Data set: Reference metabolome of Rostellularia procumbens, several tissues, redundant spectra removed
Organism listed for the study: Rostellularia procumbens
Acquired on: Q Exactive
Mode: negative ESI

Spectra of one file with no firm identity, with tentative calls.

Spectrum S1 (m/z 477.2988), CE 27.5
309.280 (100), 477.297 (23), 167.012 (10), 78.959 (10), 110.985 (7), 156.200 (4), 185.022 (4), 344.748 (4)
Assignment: Ranked ion formulas (unconfirmed): C24H46O7P- (score 0.80, explains 84%). Top candidate: [M-H]- of C24H47O7P. Assuming C24H46O7P-: fragment formulas: 309.280 C20H37O2-, 185.022 C4H10O6P-, 167.012 C4H8O5P-, 110.985 CH4O4P-, 78.959 O3P-. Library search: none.

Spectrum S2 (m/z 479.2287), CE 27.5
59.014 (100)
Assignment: Tentative composition C25H35O9-. Estimated probability 0.52.
Peak formulas, by exact mass: 59.014 C2H3O2-
Chance of each structure for C24H34O7 [M+HCOO]-: Ajugarin I, CC(=O)OCC12C(OC(C)=O)CC(C)C(C)(CCC3=CC(=O)OC3)C1CCCC21CO1: 0.30 | something else: 0.70

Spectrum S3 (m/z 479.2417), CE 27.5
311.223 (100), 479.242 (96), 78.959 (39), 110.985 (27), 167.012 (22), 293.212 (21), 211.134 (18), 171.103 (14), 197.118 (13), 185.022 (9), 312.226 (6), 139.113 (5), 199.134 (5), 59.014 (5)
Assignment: Tentative composition C22H40O9P-. Estimated probability 0.73.
Peak formulas, by exact mass: 59.014 C2H3O2- | 78.959 O3P- | 110.985 CH4O4P- | 139.113 C9H15O- | 167.012 C4H8O5P- | 171.103 C9H15O3- | 185.022 C4H10O6P- | 197.118 C11H17O3- | 199.134 C11H19O3- | 211.134 C12H19O3- | 293.212 C18H29O3- | 311.223 C18H31O4- | 479.242 C22H40O9P- (precursor)

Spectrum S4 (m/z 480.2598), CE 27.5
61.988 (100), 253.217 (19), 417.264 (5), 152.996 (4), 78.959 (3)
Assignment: Ranked ion formulas (unconfirmed): C25H38NO8- (score 0.80, explains 74%). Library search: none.

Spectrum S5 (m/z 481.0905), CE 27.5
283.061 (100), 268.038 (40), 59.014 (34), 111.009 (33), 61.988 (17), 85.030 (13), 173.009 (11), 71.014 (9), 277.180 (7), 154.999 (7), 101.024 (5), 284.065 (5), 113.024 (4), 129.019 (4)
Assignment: Tentative composition C22H22ClO10-. Estimated probability 0.89.
Peak formulas, by exact mass: 59.014 C2H3O2- | 71.014 C3H3O2- | 85.030 C4H5O2- | 101.024 C4H5O3- | 111.009 C5H3O3- | 113.024 C5H5O3- | 129.019 C5H5O4- | 173.009 C6H5O6- | 268.038 C15H8O5-• | 283.061 C16H11O5-

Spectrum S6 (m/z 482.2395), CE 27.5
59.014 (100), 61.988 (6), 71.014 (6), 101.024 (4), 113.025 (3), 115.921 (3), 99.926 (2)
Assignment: Ranked ion formulas (unconfirmed): C24H36NO9- (score 0.89, explains 74%). Top candidate: [M-H]- of C24H37NO9. Assuming C24H36NO9-: fragment formulas: 71.014 C3H3O2-, 59.014 C2H3O2-. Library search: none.

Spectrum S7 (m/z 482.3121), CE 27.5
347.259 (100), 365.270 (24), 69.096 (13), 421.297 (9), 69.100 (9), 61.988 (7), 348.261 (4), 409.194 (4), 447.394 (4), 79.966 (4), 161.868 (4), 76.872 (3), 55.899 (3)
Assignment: Tentative composition C26H44NO7-. Estimated probability 0.71.
Peak formulas, by exact mass: 347.259 C22H35O3- | 365.270 C22H37O4- | 421.297 C25H41O5-

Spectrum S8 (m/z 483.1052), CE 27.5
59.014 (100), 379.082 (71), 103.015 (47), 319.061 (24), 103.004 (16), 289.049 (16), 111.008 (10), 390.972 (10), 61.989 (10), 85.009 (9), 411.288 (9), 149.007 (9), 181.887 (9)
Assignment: By mass alone: 103.004 C3H3O4-, 59.014 C2H3O2-. No formula scored well. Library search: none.
